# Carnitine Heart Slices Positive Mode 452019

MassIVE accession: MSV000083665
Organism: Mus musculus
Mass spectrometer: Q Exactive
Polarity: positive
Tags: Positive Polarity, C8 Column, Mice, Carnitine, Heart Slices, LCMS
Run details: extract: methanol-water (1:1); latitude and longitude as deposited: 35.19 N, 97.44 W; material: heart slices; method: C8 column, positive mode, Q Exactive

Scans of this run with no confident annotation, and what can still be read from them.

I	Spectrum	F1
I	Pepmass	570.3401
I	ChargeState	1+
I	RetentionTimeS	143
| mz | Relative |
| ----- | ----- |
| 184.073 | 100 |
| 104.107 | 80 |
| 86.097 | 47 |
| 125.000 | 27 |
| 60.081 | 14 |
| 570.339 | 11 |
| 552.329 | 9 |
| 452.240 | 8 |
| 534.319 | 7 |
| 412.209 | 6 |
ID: A weak lead: LPC 18:1;O3, C26H52NO10P, [M+H]+.
Annotated peaks: 570.339 C26H53NO10P+ (precursor); 552.329 C26H51NO9P+ (H2O lost); 534.319 C26H49NO8P+ (2 H2O lost); 412.209 C17H35NO8P+; 184.073 C5H15NO4P+; 125.000 C2H6O4P+; 104.107 C5H14NO+; 86.097 C5H12N+; 60.081 C3H10N+

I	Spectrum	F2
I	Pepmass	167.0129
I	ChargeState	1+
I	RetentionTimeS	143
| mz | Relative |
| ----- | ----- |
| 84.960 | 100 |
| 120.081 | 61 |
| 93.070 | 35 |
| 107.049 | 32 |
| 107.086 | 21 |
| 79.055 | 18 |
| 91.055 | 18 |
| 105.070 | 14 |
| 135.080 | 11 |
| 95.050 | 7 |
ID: No confident match or formula.

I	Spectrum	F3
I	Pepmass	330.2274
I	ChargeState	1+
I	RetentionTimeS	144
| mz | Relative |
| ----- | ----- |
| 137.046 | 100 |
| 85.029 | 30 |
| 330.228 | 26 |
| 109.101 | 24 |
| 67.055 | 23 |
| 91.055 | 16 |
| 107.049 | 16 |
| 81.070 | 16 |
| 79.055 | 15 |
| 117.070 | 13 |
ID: Low-mass fragments fit 117.070 C9H9+, 109.101 C8H13+, 107.049 C7H7O+, 91.055 C7H7+, 85.029 C4H5O2+, 81.070 C6H9+, 79.055 C6H7+, 67.055 C5H7+.

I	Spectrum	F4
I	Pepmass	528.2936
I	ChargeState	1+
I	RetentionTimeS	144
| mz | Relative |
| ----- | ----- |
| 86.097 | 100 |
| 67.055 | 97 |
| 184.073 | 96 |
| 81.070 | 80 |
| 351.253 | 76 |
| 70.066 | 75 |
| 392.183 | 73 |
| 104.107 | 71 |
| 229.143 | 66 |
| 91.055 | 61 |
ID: Low-mass fragments fit 104.107 C5H14NO+, 91.055 C7H7+, 86.097 C5H12N+, 81.070 C6H9+, 70.066 C4H8N+, 67.055 C5H7+. Candidate ion formulas, none certain: C23H47NO10P+, score 0.22.

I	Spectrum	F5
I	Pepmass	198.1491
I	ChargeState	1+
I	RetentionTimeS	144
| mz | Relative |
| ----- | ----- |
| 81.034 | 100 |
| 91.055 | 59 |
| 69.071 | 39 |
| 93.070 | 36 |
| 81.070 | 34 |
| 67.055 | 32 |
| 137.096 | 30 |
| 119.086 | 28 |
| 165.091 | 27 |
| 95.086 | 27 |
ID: Best ion formula, uncertain: C11H20NO2+.
Annotated peaks: 137.096 C9H13O+ (C2H7NO lost); 119.086 C9H11+ (C2H9NO2 lost); 95.086 C7H11+; 93.070 C7H9+; 91.055 C7H7+; 81.070 C6H9+; 81.034 C5H5O+; 69.071 C5H9+; 67.055 C5H7+

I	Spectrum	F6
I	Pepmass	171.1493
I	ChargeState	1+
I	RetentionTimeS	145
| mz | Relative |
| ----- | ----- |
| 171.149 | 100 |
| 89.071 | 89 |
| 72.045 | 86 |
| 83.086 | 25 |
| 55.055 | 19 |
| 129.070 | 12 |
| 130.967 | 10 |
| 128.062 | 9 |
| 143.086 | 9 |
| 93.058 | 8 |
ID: Likely formula C9H18N2O ([M+H]+, ion C9H19N2O+). This scan alone may not settle the call.
Annotated peaks: 171.149 C9H19N2O+ (precursor); 89.071 C3H9N2O+ (C6H10 lost); 83.086 C6H11+ (C3H8N2O lost); 72.045 C3H6NO+ (C6H13N lost); 55.055 C4H7+

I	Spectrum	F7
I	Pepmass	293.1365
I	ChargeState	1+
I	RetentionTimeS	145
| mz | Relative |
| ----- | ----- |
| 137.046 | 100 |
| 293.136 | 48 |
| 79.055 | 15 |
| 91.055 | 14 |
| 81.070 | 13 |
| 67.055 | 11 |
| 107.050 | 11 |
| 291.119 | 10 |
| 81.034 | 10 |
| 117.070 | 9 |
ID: Best ion formula, uncertain: C14H22NaO5+. Another ion of the same compound would help confirm this.
Annotated peaks: 293.136 C14H22NaO5+ (precursor); 137.046 C4H9O5+; 117.070 C9H9+; 107.050 C7H7O+; 91.055 C7H7+; 81.070 C6H9+; 81.034 C5H5O+; 79.055 C6H7+; 67.055 C5H7+

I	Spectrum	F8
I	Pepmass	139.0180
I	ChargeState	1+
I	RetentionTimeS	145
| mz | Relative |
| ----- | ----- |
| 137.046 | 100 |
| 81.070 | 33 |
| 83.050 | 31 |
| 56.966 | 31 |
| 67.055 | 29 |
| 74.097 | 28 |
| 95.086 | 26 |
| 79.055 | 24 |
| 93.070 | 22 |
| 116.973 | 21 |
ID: Reads as inorganic or metal-containing ion. This scan alone may not settle the call.

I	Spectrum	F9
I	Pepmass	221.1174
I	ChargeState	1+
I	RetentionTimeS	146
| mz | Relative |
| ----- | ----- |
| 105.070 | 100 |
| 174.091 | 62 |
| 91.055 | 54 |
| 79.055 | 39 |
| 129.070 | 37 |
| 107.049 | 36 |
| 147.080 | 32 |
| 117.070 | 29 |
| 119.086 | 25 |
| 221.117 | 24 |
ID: Low-mass fragments fit 129.070 C10H9+, 119.086 C9H11+, 117.070 C9H9+, 107.049 C7H7O+, 105.070 C8H9+, 91.055 C7H7+, 79.055 C6H7+.

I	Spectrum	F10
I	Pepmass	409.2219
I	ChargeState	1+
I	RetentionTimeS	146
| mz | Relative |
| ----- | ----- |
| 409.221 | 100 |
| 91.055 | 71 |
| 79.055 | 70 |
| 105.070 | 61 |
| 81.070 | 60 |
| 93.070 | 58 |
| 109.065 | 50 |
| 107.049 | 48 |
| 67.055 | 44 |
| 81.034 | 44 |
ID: Low-mass fragments fit 107.049 C7H7O+, 105.070 C8H9+, 93.070 C7H9+, 91.055 C7H7+, 81.070 C6H9+, 81.034 C5H5O+, 79.055 C6H7+, 67.055 C5H7+.

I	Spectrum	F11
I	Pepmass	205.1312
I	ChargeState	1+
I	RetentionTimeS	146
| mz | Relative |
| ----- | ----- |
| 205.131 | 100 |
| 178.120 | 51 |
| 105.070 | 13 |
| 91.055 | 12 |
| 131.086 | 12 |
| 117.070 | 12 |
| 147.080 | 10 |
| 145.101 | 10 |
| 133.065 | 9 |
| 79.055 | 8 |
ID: Ion formula C10H18N2NaO+; adduct and structure open. This scan alone may not settle the call.
Annotated peaks: 205.131 C10H18N2NaO+ (precursor); 178.120 C9H17NNaO+ (HCN lost); 131.086 C10H11+ (H7N2NaO lost); 117.070 C9H9+ (CH9N2NaO lost); 105.070 C8H9+; 91.055 C7H7+; 79.055 C6H7+

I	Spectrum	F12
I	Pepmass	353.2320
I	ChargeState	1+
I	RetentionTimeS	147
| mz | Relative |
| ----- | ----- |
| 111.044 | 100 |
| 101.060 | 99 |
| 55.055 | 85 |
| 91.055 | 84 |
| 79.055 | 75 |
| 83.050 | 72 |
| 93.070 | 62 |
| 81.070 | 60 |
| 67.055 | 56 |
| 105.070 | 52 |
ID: [M+H]+ of C20H32O5; a weak lead is PGI2, CCCCCC(O)C=CC1C(O)CC2OC(=CCCCC(=O)O)CC21 or something close to it.
Chance of each structure: 6-keto-PGF1a, CCCCCC(O)C=CC1C(O)CC(O)C1CC(=O)CCCCC(=O)O as [M+H-H2O]+, p=30%; PGI2, CCCCCC(O)C=CC1C(O)CC2OC(=CCCCC(=O)O)CC21 as [M+H]+, p=19%; not listed, p=51%
Annotated peaks: 111.044 C6H7O2+; 105.070 C8H9+; 101.060 C5H9O2+; 93.070 C7H9+; 91.055 C7H7+; 83.050 C5H7O+; 81.070 C6H9+; 79.055 C6H7+; 67.055 C5H7+; 55.055 C4H7+

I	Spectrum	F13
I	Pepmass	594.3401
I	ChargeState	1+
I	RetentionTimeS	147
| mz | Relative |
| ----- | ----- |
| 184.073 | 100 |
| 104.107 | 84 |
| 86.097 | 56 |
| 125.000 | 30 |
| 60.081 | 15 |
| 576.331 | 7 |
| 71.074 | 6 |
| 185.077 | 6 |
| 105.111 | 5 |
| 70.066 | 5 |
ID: Candidate ion formulas, none certain: C28H53NO10P+, score 0.82; C33H49NNaO7+, score 0.14. If right, neutral C28H52NO10P, [M+H]+. Under C28H53NO10P+: main product ions: 576.331 C28H51NO9P+, 184.073 C5H15NO4P+, 125.000 C2H6O4P+, 104.107 C5H14NO+, 86.097 C5H12N+, 70.066 C4H8N+, 60.081 C3H10N+.

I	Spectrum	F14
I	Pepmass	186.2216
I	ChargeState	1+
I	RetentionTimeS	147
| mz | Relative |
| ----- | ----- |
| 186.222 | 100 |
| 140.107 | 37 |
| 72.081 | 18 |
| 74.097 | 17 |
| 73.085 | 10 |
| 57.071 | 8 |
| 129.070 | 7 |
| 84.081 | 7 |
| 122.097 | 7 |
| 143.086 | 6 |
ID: Best ion formula, uncertain: C12H28N+.

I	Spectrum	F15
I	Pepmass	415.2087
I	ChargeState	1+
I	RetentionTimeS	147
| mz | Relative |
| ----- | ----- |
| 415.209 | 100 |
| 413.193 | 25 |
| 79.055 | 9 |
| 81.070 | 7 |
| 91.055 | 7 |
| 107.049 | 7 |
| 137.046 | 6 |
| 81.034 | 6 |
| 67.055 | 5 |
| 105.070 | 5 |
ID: Low-mass fragments fit 107.049 C7H7O+, 105.070 C8H9+, 91.055 C7H7+, 81.070 C6H9+, 81.034 C5H5O+, 79.055 C6H7+, 67.055 C5H7+.

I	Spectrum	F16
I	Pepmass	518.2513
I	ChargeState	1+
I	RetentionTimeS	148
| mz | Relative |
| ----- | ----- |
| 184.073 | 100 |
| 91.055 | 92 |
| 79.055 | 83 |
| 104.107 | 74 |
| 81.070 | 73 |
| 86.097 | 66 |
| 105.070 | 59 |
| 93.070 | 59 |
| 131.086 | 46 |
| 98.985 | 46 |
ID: Candidate ion formulas, none certain: C24H41NO9P+, score 0.73. If right, neutral C24H40NO9P, [M+H]+. Under C24H41NO9P+: fragment formulas: 184.073 C5H15NO4P+, 131.086 C10H11+, 105.070 C8H9+, 104.107 C5H14NO+, 98.985 H4O4P+, 93.070 C7H9+, 91.055 C7H7+, 86.097 C5H12N+, 81.070 C6H9+, 79.055 C6H7+.

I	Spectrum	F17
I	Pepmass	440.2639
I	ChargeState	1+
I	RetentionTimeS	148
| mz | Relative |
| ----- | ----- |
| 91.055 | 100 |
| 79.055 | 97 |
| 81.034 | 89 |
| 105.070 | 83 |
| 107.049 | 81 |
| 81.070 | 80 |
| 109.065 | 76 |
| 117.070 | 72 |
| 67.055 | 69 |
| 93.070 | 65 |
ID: Best ion formula, uncertain: C23H38NO7+.
Annotated peaks: 117.070 C9H9+; 109.065 C7H9O+; 107.049 C7H7O+; 105.070 C8H9+; 93.070 C7H9+; 91.055 C7H7+; 81.070 C6H9+; 81.034 C5H5O+; 79.055 C6H7+; 67.055 C5H7+

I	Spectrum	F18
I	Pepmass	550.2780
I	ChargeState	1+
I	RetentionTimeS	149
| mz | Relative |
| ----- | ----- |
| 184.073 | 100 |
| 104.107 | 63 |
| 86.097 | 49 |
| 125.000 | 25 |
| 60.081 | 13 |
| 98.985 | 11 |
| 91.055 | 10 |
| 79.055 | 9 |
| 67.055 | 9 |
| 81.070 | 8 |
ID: Low-mass fragments fit 104.107 C5H14NO+, 91.055 C7H7+, 86.097 C5H12N+, 81.070 C6H9+, 79.055 C6H7+, 67.055 C5H7+, 60.081 C3H10N+. Candidate ion formulas, none certain: C25H45NO10P+, score 0.36; C30H41NNaO7+, score 0.08.

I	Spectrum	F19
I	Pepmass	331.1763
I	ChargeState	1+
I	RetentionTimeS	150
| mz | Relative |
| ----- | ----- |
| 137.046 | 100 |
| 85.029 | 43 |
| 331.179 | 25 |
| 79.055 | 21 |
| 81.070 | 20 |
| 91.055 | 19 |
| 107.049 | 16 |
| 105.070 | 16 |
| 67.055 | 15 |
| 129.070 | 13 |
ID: Candidate ion formulas, none certain: C17H23N4O3+, score 0.57. If right, neutral C17H22N4O3, [M+H]+. Under C17H23N4O3+: fragment formulas: 137.046 C5H5N4O+, 129.070 C10H9+, 107.049 C7H7O+, 105.070 C8H9+, 91.055 C7H7+, 85.029 C4H5O2+, 81.070 C6H9+, 79.055 C6H7+, 67.055 C5H7+.

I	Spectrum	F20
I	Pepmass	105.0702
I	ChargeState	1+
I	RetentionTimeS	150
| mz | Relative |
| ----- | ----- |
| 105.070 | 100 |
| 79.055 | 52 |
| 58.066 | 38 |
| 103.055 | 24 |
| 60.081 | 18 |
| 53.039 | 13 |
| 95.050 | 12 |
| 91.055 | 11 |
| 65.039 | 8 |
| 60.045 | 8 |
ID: Ion formula C8H9+; adduct and structure open.

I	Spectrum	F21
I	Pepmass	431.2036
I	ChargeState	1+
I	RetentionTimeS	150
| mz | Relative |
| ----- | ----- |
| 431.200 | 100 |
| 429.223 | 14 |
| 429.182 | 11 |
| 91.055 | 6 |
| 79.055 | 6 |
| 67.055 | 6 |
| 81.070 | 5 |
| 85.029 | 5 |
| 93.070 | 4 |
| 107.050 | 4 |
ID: Low-mass fragments fit 107.050 C7H7O+, 93.070 C7H9+, 91.055 C7H7+, 85.029 C4H5O2+, 81.070 C6H9+, 79.055 C6H7+, 67.055 C5H7+.

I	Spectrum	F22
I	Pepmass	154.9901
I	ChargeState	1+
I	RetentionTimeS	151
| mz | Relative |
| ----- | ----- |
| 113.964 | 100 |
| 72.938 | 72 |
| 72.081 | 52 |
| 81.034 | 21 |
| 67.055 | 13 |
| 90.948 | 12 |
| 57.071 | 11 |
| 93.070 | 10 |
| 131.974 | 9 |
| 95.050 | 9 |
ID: Reads as iron adduct ion (FeC4H7N2O+).

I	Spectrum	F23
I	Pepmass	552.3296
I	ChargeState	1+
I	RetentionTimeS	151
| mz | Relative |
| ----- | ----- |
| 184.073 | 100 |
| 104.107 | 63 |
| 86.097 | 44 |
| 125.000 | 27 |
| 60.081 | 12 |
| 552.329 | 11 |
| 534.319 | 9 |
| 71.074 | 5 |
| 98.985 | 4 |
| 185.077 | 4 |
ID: A weak lead: LPC 18:2;O2, C26H50NO9P, [M+H]+.
Annotated peaks: 552.329 C26H51NO9P+ (precursor); 534.319 C26H49NO8P+ (H2O lost); 184.073 C5H15NO4P+; 125.000 C2H6O4P+; 104.107 C5H14NO+; 98.985 H4O4P+; 86.097 C5H12N+; 60.081 C3H10N+

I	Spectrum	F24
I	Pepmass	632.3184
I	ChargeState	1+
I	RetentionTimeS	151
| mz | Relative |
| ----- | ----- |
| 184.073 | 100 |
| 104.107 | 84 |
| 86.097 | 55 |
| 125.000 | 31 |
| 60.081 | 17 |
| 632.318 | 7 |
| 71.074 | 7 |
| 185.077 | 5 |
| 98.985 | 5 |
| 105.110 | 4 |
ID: Low-mass fragments fit 104.107 C5H14NO+, 86.097 C5H12N+, 60.081 C3H10N+. Candidate ion formulas, none certain: C35H47NNaO8+, score 0.25.

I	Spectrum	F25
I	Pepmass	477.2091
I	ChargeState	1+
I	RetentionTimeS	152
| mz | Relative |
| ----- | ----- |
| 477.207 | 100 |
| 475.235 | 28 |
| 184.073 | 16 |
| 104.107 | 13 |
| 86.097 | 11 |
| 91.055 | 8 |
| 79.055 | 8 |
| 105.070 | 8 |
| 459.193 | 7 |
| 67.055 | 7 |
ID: Low-mass fragments fit 105.070 C8H9+, 104.107 C5H14NO+, 91.055 C7H7+, 86.097 C5H12N+, 79.055 C6H7+, 67.055 C5H7+.

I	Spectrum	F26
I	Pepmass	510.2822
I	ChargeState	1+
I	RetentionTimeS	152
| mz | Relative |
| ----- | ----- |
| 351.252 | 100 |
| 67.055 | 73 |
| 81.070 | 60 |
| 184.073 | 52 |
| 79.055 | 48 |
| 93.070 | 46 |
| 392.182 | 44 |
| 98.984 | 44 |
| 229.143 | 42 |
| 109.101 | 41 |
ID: Low-mass fragments fit 109.101 C8H13+, 93.070 C7H9+, 81.070 C6H9+, 79.055 C6H7+, 67.055 C5H7+. Candidate ion formulas, none certain: C28H41NNaO6+, score 0.39.

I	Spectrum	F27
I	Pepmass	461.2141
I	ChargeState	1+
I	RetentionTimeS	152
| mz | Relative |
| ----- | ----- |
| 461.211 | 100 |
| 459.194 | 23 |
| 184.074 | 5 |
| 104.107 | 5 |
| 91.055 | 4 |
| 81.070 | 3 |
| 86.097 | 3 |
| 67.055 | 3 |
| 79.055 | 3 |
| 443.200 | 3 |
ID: Low-mass fragments fit 104.107 C5H14NO+, 91.055 C7H7+, 86.097 C5H12N+, 81.070 C6H9+, 79.055 C6H7+, 67.055 C5H7+.

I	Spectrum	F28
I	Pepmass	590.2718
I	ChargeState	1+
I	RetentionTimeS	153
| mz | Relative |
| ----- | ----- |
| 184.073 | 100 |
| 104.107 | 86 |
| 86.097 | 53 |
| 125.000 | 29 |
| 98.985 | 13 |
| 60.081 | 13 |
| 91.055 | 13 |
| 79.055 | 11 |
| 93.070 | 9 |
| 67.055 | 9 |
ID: Low-mass fragments fit 104.107 C5H14NO+, 93.070 C7H9+, 91.055 C7H7+, 86.097 C5H12N+, 79.055 C6H7+, 67.055 C5H7+, 60.081 C3H10N+. Candidate ion formulas, none certain: C27H45NO11P+, score 0.30.

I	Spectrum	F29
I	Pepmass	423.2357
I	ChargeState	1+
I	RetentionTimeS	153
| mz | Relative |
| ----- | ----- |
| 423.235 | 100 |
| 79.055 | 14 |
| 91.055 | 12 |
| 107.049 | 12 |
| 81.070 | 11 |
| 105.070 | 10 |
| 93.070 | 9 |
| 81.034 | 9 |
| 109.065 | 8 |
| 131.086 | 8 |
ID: Low-mass fragments fit 131.086 C10H11+, 109.065 C7H9O+, 107.049 C7H7O+, 105.070 C8H9+, 93.070 C7H9+, 91.055 C7H7+, 81.070 C6H9+, 81.034 C5H5O+, 79.055 C6H7+.

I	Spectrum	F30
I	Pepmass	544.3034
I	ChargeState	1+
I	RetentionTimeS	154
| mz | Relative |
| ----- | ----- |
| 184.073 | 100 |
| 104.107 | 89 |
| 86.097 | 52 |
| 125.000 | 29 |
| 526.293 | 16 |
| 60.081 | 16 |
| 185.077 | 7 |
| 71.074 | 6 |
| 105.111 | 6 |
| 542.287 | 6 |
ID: Candidate ion formulas, none certain: C27H47NO8P+, score 0.83. If right, neutral C27H46NO8P, [M+H]+. Under C27H47NO8P+: fragments: 526.293 C27H45NO7P+, 184.073 C5H15NO4P+, 125.000 C2H6O4P+, 104.107 C5H14NO+, 86.097 C5H12N+, 60.081 C3H10N+.

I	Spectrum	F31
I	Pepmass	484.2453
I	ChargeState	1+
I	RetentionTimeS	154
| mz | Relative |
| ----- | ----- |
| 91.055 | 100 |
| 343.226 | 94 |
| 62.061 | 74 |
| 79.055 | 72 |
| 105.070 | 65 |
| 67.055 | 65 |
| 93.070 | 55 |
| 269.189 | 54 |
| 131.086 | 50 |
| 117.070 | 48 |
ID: Best ion formula, uncertain: C24H39NO7P+. Another ion of the same compound would help confirm this.
Annotated peaks: 269.189 C12H30O4P+; 131.086 C10H11+; 117.070 C9H9+; 105.070 C8H9+; 93.070 C7H9+; 91.055 C7H7+; 79.055 C6H7+; 67.055 C5H7+; 62.061 C2H8NO+

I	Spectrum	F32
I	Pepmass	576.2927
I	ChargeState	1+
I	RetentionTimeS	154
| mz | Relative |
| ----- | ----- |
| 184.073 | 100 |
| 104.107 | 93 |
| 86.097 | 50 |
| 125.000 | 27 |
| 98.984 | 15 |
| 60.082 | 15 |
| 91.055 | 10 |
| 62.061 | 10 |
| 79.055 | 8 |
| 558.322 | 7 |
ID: Candidate ion formulas, none certain: C27H47NO10P+, score 0.60; C32H43NNaO7+, score 0.16. If right, neutral C27H46NO10P, [M+H]+. Under C27H47NO10P+: fragment formulas: 184.073 C5H15NO4P+, 125.000 C2H6O4P+, 104.107 C5H14NO+, 98.984 H4O4P+, 91.055 C7H7+, 86.097 C5H12N+, 79.055 C6H7+, 62.061 C2H8NO+, 60.082 C3H10N+.

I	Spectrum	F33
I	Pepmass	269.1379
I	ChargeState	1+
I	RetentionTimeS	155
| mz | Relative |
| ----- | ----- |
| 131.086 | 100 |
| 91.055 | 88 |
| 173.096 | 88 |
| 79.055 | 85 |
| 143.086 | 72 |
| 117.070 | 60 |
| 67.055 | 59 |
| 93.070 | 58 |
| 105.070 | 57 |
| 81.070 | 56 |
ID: Likely formula C14H20O5 ([M+H]+, ion C14H21O5+).
Annotated peaks: 173.096 C12H13O+ (C2H8O4 lost); 143.086 C11H11+; 131.086 C10H11+; 117.070 C9H9+; 105.070 C8H9+; 93.070 C7H9+; 91.055 C7H7+; 81.070 C6H9+; 79.055 C6H7+; 67.055 C5H7+

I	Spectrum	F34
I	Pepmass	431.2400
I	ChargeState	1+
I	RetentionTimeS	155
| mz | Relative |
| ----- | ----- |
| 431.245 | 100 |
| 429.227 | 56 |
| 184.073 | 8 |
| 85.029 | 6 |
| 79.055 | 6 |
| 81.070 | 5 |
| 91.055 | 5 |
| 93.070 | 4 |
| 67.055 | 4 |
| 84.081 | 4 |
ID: Low-mass fragments fit 93.070 C7H9+, 91.055 C7H7+, 85.029 C4H5O2+, 84.081 C5H10N+, 81.070 C6H9+, 79.055 C6H7+, 67.055 C5H7+.
